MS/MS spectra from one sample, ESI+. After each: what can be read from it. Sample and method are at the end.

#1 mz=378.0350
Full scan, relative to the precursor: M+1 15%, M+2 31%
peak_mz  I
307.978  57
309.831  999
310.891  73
Likely inorganic or metal-containing ion. This scan alone may not settle the call. Retention 1189 s. Collision energy 35.

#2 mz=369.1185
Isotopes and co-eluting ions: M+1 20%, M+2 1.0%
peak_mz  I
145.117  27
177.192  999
Ion formula probably C17H21O9+. This scan alone may not settle the call. Some main peaks are unassigned, so the spectrum may be mixed. Retention 1152 s. Collision energy 35.

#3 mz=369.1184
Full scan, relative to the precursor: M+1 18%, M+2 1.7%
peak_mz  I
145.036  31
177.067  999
Ion formula probably C17H21O9+. This scan alone may not settle the call. Some main peaks are unassigned, so the spectrum may be mixed. Retention 1156 s. Collision energy 35.

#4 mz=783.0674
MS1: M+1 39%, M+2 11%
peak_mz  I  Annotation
235.046  47
259.077  70  C18H11O2+
275.039  68  C10H11O9+
277.060  440
278.135  53
285.082  54
302.998  999  C10H7O11+
304.032  129
319.003  67
337.040  354
338.152  45
428.986  73
463.007  195
764.869  59
Ion formula probably C34H23O22+. This scan alone may not settle the call. Retention 1167 s. Collision energy 35.

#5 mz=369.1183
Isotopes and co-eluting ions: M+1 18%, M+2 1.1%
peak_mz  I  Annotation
144.986  29
177.126  999  C12H17O+ loss of C5H4O8
Ion formula probably C17H21O9+. This scan alone may not settle the call. Retention 1150 s. Collision energy 35.

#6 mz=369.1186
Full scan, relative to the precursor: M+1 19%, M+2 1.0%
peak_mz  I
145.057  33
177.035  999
Ion formula probably C17H21O9+. This scan alone may not settle the call. Some main peaks are unassigned, so the spectrum may be mixed. Retention 1154 s. Collision energy 35.

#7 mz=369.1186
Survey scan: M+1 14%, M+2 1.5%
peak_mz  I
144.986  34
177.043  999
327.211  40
Ion formula probably C17H21O9+. This scan alone may not settle the call. Some main peaks are unassigned, so the spectrum may be mixed. Retention 1159 s. Collision energy 35.

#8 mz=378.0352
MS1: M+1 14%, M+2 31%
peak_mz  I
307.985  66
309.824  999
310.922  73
Likely inorganic or metal-containing ion. This scan alone may not settle the call. Retention 1197 s. Collision energy 35.

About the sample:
Listed for the study as a whole: Jatropha curcas, blank sample
Instrument: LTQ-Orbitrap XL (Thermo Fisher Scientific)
This injection: organism: Jatropha curcas; tissue: fruit; isolate: KDRI2022_SE15_JC0004; dev stage: stage 4
Project: Comparison of fruit metabolites among developmental stages of Jatropha curcas
Repository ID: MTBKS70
